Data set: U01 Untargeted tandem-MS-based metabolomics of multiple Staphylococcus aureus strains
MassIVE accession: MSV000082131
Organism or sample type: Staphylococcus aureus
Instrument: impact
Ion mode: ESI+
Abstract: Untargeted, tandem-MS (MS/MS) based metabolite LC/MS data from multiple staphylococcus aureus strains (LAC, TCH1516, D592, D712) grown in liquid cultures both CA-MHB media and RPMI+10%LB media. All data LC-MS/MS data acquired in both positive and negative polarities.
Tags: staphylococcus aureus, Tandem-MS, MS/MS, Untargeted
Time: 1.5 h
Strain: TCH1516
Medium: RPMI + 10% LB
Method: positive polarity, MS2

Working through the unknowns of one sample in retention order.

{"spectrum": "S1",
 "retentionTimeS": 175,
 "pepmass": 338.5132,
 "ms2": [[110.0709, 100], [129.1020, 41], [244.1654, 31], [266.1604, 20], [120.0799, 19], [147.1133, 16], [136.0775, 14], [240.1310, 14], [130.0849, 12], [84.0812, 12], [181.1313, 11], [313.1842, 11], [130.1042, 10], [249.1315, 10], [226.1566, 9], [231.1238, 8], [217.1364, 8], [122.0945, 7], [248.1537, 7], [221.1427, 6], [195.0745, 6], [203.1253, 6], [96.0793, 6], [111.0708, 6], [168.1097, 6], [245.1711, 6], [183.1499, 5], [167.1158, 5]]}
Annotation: Low-mass fragments fit 120.0799 C8H10N+, 84.0812 C5H10N+. No confident formula. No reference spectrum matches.

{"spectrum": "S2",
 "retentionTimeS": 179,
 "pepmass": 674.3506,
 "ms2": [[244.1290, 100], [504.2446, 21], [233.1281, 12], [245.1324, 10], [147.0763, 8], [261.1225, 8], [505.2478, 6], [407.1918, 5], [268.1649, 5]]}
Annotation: Tentatively CC(N)C(=O)NC(C(=O)N1CCCC1C(=O)NC(Cc1ccc(O)cc1)C(=O)N1CCCC1C(=O)NC(CCC(N)=O)C(=O)O)C(C)C or a related isomer (C32H47N7O9, [M+H]+).
Peak assignments: 147.0763 C5H11N2O3+; 233.1281 C13H17N2O2+; 261.1225 C14H17N2O3+; 268.1649 C13H22N3O3+
Ranked candidates for C32H47N7O9 [M+H]+: CC(N)C(=O)NC(C(=O)N1CCCC1C(=O)NC(Cc1ccc(O)cc1)C(=O)N1CCCC1C(=O)NC(CCC(N)=O)C(=O)O)C(C)C: 51%; not listed: 49%

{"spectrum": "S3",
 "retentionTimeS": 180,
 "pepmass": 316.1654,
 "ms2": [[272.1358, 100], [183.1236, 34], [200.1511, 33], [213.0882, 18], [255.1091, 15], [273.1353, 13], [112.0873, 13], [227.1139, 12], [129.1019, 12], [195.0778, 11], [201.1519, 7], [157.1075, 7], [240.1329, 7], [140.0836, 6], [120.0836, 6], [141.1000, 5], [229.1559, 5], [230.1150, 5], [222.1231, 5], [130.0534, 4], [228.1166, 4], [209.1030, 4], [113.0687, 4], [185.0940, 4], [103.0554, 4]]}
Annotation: Ranked ion formulas (unconfirmed): C17H22N3O3+ 0.56. The first would be C17H21N3O3 as [M+H]+. Assuming C17H22N3O3+: fragments: 272.1358 C15H18N3O2+, 240.1329 C11H18N3O3+, 230.1150 C14H16NO2+, 222.1231 C11H16N3O2+, 129.1019 C6H13N2O+, 112.0873 C5H10N3+. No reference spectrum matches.

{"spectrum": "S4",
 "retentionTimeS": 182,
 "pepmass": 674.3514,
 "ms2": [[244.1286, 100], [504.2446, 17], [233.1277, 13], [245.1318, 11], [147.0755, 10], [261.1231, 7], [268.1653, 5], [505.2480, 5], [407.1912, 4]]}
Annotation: Tentatively CC(N)C(=O)NC(C(=O)N1CCCC1C(=O)NC(Cc1ccc(O)cc1)C(=O)N1CCCC1C(=O)NC(CCC(N)=O)C(=O)O)C(C)C or a related isomer (C32H47N7O9, [M+H]+).
Peak assignments: 147.0755 C5H11N2O3+; 233.1277 C13H17N2O2+; 261.1231 C14H17N2O3+; 268.1653 C13H22N3O3+
Ranked candidates for C32H47N7O9 [M+H]+: CC(N)C(=O)NC(C(=O)N1CCCC1C(=O)NC(Cc1ccc(O)cc1)C(=O)N1CCCC1C(=O)NC(CCC(N)=O)C(=O)O)C(C)C: 51%; not listed: 49%

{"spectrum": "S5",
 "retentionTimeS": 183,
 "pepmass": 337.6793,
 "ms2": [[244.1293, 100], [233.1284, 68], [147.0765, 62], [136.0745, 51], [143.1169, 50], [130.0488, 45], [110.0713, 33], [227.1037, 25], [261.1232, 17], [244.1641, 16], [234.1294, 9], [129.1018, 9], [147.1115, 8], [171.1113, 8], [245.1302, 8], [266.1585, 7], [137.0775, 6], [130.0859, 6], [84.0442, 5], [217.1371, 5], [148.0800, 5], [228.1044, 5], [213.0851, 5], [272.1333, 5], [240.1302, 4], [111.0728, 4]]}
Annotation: Low-mass fragments fit 84.0442 C4H6NO+. No confident formula. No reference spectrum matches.

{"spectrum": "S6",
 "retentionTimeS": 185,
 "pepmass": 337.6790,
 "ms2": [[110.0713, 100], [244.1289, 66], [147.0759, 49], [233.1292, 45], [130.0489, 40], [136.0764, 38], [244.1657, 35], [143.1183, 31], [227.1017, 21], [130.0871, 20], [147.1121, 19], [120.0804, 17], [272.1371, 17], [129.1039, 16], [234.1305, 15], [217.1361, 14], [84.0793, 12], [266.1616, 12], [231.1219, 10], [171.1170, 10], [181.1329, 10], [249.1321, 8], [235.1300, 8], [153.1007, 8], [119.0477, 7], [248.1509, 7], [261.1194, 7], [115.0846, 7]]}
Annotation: Low-mass fragments fit 120.0804 C8H10N+, 115.0846 C5H11N2O+, 84.0793 C5H10N+. No confident formula. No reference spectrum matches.

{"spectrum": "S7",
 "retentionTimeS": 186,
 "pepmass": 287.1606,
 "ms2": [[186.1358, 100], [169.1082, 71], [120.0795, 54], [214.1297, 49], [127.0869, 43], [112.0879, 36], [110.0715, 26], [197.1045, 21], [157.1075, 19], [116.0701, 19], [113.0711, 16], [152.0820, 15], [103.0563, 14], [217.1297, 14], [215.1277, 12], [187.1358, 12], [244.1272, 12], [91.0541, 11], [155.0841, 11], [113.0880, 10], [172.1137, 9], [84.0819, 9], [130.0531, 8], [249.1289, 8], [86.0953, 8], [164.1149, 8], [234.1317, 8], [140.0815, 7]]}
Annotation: Best ion formula, uncertain: C13H23N2O5+. The call may need more than this one scan.
Peak assignments: 86.0953 C5H12N+; 91.0541 C7H7+; 113.0711 C5H9N2O+; 116.0701 C5H10NO2+; 120.0795 C8H10N+; 127.0869 C6H11N2O+; 155.0841 C12H11+; 215.1277 C11H19O4+ loss of C2H4N2O; 234.1317 C10H20NO5+ loss of C3H3N

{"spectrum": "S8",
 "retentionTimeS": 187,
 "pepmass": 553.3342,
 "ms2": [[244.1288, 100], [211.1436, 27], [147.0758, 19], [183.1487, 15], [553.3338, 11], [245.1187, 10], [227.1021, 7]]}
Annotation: Tentatively CC(C)CC(N)C(=O)N1CCCC1C(=O)NC(C(=O)N1CCCC1C(=O)NC(CCC(N)=O)C(=O)O)C(C)C or a related isomer (C26H44N6O7, [M+H]+).
Peak assignments: 147.0758 C5H11N2O3+; 183.1487 C10H19N2O+; 211.1436 C11H19N2O2+; 244.1288 C10H18N3O4+; 553.3338 precursor
Ranked candidates for C26H44N6O7 [M+H]+: CC(C)CC(N)C(=O)N1CCCC1C(=O)NC(C(=O)N1CCCC1C(=O)NC(CCC(N)=O)C(=O)O)C(C)C: 54%; CCC(C)C(N)C(=O)N1CCCC1C(=O)NC(C(=O)N1CCCC1C(=O)NC(CCC(N)=O)C(=O)O)C(C)C (in silico): 7%; not listed: 39%

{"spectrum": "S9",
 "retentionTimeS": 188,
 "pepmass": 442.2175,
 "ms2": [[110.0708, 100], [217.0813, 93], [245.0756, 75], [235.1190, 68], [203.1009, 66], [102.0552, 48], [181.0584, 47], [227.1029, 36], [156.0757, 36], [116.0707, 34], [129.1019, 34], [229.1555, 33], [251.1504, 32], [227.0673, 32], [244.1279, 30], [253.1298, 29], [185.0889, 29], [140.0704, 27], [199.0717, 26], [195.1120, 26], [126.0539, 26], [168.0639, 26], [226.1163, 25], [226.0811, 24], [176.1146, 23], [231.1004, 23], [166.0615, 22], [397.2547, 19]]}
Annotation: Low-mass fragments fit 116.0707 C5H10NO2+, 102.0552 C4H8NO2+. No confident formula. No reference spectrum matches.

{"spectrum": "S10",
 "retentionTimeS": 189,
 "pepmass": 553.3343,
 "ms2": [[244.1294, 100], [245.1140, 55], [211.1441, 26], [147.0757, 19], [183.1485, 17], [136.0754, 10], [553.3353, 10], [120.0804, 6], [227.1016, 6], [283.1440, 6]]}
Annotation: Tentatively CC(C)CC(N)C(=O)N1CCCC1C(=O)NC(C(=O)N1CCCC1C(=O)NC(CCC(N)=O)C(=O)O)C(C)C or a related isomer (C26H44N6O7, [M+H]+).
Peak assignments: 120.0804 C8H10N+; 136.0754 C8H10NO+; 147.0757 C5H11N2O3+; 183.1485 C10H19N2O+; 211.1441 C11H19N2O2+; 283.1440 C17H19N2O2+; 553.3353 precursor
Ranked candidates for C26H44N6O7 [M+H]+: CC(C)CC(N)C(=O)N1CCCC1C(=O)NC(C(=O)N1CCCC1C(=O)NC(CCC(N)=O)C(=O)O)C(C)C: 58%; CCC(C)C(N)C(=O)N1CCCC1C(=O)NC(C(=O)N1CCCC1C(=O)NC(CCC(N)=O)C(=O)O)C(C)C (in silico): 5%; not listed: 37%

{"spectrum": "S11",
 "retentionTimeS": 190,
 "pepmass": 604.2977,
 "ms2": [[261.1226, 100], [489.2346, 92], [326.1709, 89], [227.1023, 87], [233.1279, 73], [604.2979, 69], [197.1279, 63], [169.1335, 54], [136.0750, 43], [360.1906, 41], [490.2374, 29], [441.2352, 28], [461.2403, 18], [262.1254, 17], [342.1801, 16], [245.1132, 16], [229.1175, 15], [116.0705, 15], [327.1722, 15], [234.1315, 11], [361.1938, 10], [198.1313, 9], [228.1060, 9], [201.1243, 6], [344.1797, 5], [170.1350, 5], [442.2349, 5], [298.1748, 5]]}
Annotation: [M+H]+ of C29H41N5O9; probably beta-casochemotide-1, CC(C)C(NC(=O)C1CCCN1C(=O)C(N)Cc1ccc(O)cc1)C(=O)NC(CCC(=O)O)C(=O)N1CCCC1C(=O)O or a near isomer.
Peak assignments: 116.0705 C5H10NO2+; 136.0750 C8H10NO+; 169.1335 C9H17N2O+; 197.1279 C10H17N2O2+; 227.1023 C10H15N2O4+; 229.1175 C10H17N2O4+; 233.1279 C13H17N2O2+; 245.1132 C10H17N2O5+; 261.1226 C14H17N2O3+; 298.1748 C14H24N3O4+; 342.1801 C19H24N3O3+; 344.1797 C15H26N3O6+; 360.1906 C19H26N3O4+; 604.2979 precursor
Ranked candidates for C29H41N5O9 [M+H]+: beta-casochemotide-1, CC(C)C(NC(=O)C1CCCN1C(=O)C(N)Cc1ccc(O)cc1)C(=O)NC(CCC(=O)O)C(=O)N1CCCC1C(=O)O: 74%; not listed: 26%

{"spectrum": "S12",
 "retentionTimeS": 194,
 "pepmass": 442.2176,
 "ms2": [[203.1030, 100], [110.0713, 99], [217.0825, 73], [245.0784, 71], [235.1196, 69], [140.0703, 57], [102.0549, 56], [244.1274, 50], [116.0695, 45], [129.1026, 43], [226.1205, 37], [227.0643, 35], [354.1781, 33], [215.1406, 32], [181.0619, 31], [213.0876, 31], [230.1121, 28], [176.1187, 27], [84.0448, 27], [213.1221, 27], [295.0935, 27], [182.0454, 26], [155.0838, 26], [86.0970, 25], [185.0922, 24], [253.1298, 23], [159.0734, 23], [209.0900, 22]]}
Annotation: Low-mass fragments fit 129.1026 C6H13N2O+, 116.0695 C5H10NO2+, 102.0549 C4H8NO2+, 86.0970 C5H12N+, 84.0448 C4H6NO+. Ranked ion formulas (unconfirmed): C20H32N3O8+ 0.15. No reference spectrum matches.

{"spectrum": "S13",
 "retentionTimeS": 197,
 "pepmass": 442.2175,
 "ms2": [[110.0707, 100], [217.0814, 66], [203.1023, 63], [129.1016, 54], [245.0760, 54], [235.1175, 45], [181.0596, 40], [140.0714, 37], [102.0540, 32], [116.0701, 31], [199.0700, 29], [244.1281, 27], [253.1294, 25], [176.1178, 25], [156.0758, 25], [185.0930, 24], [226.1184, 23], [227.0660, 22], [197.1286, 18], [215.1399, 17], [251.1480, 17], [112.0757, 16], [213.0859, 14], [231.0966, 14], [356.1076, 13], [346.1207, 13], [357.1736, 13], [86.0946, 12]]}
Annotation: Low-mass fragments fit 116.0701 C5H10NO2+, 102.0540 C4H8NO2+, 86.0946 C5H12N+. Ranked ion formulas (unconfirmed): C20H32N3O8+ 0.09. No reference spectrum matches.

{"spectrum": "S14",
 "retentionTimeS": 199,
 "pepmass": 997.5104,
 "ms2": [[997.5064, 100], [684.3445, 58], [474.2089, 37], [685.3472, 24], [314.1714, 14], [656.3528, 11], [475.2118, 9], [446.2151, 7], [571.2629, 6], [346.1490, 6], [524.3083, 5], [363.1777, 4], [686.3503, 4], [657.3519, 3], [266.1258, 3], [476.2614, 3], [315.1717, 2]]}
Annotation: C46H69N12O13+; most likely C46H68N12O13 as [M+H]+. No structure assigned.
Ranked candidates for C46H68N12O13 [M+H]+: CC(C)CC(NC(=O)C1CCCN1C(=O)C(CCC(N)=O)NC(=O)C(Cc1cnc[nH]1)NC(=O)C1CCCN1C(=O)C1CCC(=O)N1)C(=O)N1CCCC1C(=O)N1CCCC1C(=O)NC(C(=O)O)C(C)O (in silico): 8%; CCC(C)C(NC(=O)C1CCCN1C(=O)C(CCC(N)=O)NC(=O)C(Cc1cnc[nH]1)NC(=O)C1CCCN1C(=O)C1CCC(=O)N1)C(=O)N1CCCC1C(=O)N1CCCC1C(=O)NC(C(=O)O)C(C)O (in silico): 3%; not listed: 89%

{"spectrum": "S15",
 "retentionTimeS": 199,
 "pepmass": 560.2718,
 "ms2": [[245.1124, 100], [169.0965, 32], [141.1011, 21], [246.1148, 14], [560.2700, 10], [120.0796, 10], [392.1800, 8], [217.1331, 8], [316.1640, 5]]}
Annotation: [M+H]+ of C27H37N5O8; probably CC(N)C(=O)N1CCCC1C(=O)NC(Cc1ccccc1)C(=O)N1CCCC1C(=O)NC(CCC(=O)O)C(=O)O or a near isomer.
Peak assignments: 120.0796 C8H10N+; 141.1011 C7H13N2O+; 169.0965 C8H13N2O2+; 217.1331 C13H17N2O+; 245.1124 C10H17N2O5+; 316.1640 C17H22N3O3+; 392.1800 C19H26N3O6+; 560.2700 precursor
Ranked candidates for C27H37N5O8 [M+H]+: CC(N)C(=O)N1CCCC1C(=O)NC(Cc1ccccc1)C(=O)N1CCCC1C(=O)NC(CCC(=O)O)C(=O)O: 78%; not listed: 22%

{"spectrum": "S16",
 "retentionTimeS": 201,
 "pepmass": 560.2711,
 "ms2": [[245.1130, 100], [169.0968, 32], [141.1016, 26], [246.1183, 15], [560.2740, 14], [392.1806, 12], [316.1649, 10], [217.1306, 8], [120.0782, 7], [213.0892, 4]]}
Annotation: [M+H]+ of C27H37N5O8; probably CC(N)C(=O)N1CCCC1C(=O)NC(Cc1ccccc1)C(=O)N1CCCC1C(=O)NC(CCC(=O)O)C(=O)O or a near isomer.
Peak assignments: 141.1016 C7H13N2O+; 169.0968 C8H13N2O2+; 213.0892 C14H13O2+; 245.1130 C10H17N2O5+; 316.1649 C17H22N3O3+; 560.2740 precursor
Ranked candidates for C27H37N5O8 [M+H]+: CC(N)C(=O)N1CCCC1C(=O)NC(Cc1ccccc1)C(=O)N1CCCC1C(=O)NC(CCC(=O)O)C(=O)O: 76%; not listed: 24%

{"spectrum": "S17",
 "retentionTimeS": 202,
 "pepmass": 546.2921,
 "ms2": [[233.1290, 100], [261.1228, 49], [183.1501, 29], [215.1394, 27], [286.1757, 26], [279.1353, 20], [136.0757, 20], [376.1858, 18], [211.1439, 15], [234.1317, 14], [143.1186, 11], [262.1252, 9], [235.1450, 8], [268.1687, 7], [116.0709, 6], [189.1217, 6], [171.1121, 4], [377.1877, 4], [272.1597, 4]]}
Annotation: C27H40N5O7+; most likely C27H39N5O7 as [M+H]+. No structure assigned. Likely class: Polypeptides.
Peak assignments: 116.0709 C5H10NO2+; 136.0757 C8H10NO+; 171.1121 C8H15N2O2+; 189.1217 C8H17N2O3+; 211.1439 C11H19N2O2+; 215.1394 C10H19N2O3+; 233.1290 C13H17N2O2+; 261.1228 C14H17N2O3+; 268.1687 C18H22NO+; 272.1597 C12H22N3O4+; 279.1353 C19H19O2+; 286.1757 C13H24N3O4+

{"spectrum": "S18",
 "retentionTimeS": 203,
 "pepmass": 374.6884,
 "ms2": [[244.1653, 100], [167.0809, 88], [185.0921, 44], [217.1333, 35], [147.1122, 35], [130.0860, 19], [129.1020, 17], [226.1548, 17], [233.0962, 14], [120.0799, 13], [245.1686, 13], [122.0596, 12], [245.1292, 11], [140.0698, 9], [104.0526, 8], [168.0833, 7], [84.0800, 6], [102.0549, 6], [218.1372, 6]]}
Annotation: Low-mass fragments fit 120.0799 C8H10N+, 102.0549 C4H8NO2+, 84.0800 C5H10N+. No confident formula. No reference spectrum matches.

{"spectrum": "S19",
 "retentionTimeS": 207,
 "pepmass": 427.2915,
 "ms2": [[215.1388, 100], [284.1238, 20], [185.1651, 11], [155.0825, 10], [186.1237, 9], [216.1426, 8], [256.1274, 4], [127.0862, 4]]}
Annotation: C21H39N4O5+; most likely C21H38N4O5 as [M+H]+. No structure assigned.
Peak assignments: 127.0862 C6H11N2O+; 185.1651 C10H21N2O+; 186.1237 C8H16N3O2+; 215.1388 C10H19N2O3+; 256.1274 C11H18N3O4+; 284.1238 C12H18N3O5+
Ranked candidates for C21H38N4O5 [M+H]+: CC(C)CC(NC(=O)C(N)C(C)C)C(=O)N1CCCC1C(=O)NC(C(=O)O)C(C)C: 17%; CCC(C)C(NC(=O)C(N)C(C)C)C(=O)N1CCCC1C(=O)NC(C(=O)O)C(C)C (in silico): 9%; not listed: 74%
